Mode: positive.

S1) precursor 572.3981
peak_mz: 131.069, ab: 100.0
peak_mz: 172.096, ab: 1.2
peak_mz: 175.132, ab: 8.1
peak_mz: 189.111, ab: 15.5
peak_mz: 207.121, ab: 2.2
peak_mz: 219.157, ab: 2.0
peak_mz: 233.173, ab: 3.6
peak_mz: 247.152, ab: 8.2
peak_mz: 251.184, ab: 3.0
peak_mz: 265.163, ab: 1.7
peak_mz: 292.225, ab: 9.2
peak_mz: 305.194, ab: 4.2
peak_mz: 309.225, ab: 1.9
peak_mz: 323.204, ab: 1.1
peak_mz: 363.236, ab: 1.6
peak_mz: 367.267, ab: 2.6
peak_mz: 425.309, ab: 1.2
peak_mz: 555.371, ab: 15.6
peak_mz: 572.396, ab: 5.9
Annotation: Losses from the precursor: NH3 to 555.371. Ion C27H58NO11+, likely [M+NH4]+ of C27H54O11; structure open. Eluted at 7.6 min.
Candidates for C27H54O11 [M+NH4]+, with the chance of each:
  CC(O)COC(C)COC(C)COC(C)COC(C)COC(C)COC(C)COC(C)COC(C)C(=O)O (in silico), p=0.11
  CC(O)COC(C)COC(C)COC(C)COC(C)COC(C)COC(C)COC(C)COCCC(=O)O, p=0.05
  CC(O)COC(C)COC(C)COC(C)C(=O)OC(C)COC(C)COC(C)COC(C)COC(C)CO, p=0.03
  none of these, p=0.81

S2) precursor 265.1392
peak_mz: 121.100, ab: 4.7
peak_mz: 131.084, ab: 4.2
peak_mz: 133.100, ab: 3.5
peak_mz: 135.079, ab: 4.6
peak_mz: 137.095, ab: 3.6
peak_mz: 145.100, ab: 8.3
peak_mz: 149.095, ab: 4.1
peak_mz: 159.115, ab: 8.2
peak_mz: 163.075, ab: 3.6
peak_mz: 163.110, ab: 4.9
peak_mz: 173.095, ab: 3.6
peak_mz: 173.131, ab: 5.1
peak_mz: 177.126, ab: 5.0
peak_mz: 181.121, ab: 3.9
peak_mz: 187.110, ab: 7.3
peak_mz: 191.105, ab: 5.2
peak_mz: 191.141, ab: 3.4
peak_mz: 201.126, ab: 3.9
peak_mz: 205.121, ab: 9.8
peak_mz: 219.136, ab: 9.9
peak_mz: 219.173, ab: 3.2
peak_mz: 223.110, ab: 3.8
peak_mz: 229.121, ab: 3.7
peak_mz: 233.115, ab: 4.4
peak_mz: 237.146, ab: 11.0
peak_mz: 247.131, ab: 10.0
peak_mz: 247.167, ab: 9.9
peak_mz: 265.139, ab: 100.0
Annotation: Ion C13H22NaO4+, likely [M+Na]+ of C13H22O4; structure open. This ion alone may not settle the call. Eluted at 7.9 min.

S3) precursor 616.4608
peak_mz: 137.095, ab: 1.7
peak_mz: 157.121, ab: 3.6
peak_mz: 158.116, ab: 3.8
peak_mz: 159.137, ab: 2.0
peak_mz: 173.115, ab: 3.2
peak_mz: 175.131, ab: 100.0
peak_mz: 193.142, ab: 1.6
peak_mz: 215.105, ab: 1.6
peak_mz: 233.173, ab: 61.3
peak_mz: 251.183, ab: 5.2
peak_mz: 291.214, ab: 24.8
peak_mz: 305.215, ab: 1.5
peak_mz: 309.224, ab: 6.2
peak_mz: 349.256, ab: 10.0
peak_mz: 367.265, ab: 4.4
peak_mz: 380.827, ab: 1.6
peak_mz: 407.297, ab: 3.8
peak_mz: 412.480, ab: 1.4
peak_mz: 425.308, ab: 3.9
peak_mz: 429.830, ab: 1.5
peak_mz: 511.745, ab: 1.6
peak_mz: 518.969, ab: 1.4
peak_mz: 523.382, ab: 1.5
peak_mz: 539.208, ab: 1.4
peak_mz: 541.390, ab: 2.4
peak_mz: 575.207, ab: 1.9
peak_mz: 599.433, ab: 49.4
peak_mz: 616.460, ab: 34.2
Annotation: Losses from the precursor: NH3 to 599.433. Likely PPG (10), CC(O)COC(C)COC(C)COC(C)COC(C)COC(C)COC(C)COC(C)COC(C)COC(C)CO or a close isomer (C30H62O11, [M+NH4]+). Eluted at 8.0 min.
Candidates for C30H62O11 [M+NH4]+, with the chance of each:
  PPG (10), CC(O)COC(C)COC(C)COC(C)COC(C)COC(C)COC(C)COC(C)COC(C)COC(C)CO, p=0.28
  none of these, p=0.72

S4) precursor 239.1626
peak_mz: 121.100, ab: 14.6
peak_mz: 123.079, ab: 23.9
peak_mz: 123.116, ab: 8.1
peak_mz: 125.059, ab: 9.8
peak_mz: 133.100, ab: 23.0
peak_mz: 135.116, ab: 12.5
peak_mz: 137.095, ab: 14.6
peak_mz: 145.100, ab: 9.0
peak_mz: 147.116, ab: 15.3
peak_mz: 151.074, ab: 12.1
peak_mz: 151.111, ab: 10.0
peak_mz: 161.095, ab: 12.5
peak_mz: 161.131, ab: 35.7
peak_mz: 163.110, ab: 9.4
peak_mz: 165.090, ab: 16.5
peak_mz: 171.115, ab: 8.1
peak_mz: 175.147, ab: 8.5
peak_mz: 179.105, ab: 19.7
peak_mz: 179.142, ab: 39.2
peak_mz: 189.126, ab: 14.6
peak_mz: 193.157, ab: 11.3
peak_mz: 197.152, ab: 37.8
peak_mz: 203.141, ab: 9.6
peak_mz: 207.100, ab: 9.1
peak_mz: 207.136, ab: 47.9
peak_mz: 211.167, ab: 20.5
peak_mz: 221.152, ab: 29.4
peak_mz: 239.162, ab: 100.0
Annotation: Losses from the precursor: H2O to 221.152, CH4O to 207.136, C2H2O to 197.152, C2H4O2 to 179.142. The ion is C14H23O3+. This scan alone may not settle the call. Eluted at 7.8 min.

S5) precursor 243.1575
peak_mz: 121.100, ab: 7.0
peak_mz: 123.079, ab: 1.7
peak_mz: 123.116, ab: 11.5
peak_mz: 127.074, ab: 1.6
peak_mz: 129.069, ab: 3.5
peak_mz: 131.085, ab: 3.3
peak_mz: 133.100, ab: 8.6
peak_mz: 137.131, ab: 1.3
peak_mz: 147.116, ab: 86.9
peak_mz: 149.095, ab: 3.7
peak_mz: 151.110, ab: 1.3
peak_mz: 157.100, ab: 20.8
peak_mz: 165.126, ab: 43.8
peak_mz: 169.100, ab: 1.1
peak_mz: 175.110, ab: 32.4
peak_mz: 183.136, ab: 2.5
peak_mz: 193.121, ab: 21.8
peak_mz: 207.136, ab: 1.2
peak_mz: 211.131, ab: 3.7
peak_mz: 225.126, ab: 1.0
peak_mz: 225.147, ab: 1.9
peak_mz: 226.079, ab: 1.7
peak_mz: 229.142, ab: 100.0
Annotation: Tentatively the lipid FA 12:2;O2 methyl ester (C13H22O4, [M+H]+). Eluted at 7.8 min.

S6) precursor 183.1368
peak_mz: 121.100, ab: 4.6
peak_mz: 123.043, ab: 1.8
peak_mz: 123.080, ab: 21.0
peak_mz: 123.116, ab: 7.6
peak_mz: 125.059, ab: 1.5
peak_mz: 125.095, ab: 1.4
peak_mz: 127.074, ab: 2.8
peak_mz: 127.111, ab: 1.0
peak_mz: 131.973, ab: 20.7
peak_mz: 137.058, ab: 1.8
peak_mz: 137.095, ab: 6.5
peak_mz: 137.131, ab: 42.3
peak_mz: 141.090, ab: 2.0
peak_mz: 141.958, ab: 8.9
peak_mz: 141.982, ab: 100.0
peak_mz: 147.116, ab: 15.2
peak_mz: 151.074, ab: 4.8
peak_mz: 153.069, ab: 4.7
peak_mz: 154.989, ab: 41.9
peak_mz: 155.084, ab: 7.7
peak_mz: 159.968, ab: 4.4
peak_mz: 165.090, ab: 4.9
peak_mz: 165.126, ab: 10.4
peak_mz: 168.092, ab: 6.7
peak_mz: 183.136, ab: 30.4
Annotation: Losses from the precursor: H2O to 165.126, 2 H2O to 147.116, CH2O2 to 137.131. The ion is C11H19O2+. Some main peaks are unassigned, so the spectrum may be mixed. Eluted at 8.4 min.

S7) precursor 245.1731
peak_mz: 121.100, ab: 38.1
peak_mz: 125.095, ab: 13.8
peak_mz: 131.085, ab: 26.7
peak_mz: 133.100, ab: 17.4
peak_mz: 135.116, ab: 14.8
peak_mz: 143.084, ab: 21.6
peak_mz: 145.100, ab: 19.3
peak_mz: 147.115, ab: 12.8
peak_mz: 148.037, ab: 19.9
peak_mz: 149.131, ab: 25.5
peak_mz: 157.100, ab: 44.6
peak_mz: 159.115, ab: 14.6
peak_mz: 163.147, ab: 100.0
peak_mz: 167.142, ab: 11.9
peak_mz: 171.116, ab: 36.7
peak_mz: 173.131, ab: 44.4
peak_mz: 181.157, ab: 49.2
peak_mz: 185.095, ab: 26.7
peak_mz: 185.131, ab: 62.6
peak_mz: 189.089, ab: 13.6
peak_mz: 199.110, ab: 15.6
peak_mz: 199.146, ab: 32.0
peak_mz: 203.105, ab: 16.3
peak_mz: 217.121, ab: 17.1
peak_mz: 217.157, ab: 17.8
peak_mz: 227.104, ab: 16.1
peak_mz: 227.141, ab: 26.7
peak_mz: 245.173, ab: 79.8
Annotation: Losses from the precursor: CH2O2 + H2O to 181.157. Tentative composition C13H25O4+. Eluted at 9.0 min.
Candidates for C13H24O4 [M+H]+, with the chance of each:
  Brassylic acid, O=C(O)CCCCCCCCCCCC(=O)O, p=0.24
  2-pentanoyloxypropyl pentanoate, CCCCC(=O)OCC(C)OC(=O)CCCC, p=0.04
  none of these, p=0.72

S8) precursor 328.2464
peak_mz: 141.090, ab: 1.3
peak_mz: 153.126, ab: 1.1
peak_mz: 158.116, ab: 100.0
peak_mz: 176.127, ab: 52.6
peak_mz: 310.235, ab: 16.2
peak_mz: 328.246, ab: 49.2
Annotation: Losses from the precursor: H2O to 310.235. Likely CC(C)CC1NC(=O)CCCCCCCC(C)OC(=O)CC1O or a close isomer (C18H33NO4, [M+H]+). Eluted at 7.7 min.
Candidates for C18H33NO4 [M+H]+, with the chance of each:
  CC(C)CC1NC(=O)CCCCCCCC(C)OC(=O)CC1O, p=0.14
  none of these, p=0.86

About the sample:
Listed for the study as a whole: Synechococcus, environmental samples
MS platform: Orbitrap Fusion
Preparation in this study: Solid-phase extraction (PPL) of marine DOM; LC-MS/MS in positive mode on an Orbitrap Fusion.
This injection: material: marine DOM (PPL extract); method: positive mode MS2, Orbitrap Fusion
Study: DOM Interlab-LCMS 2021 - lab20
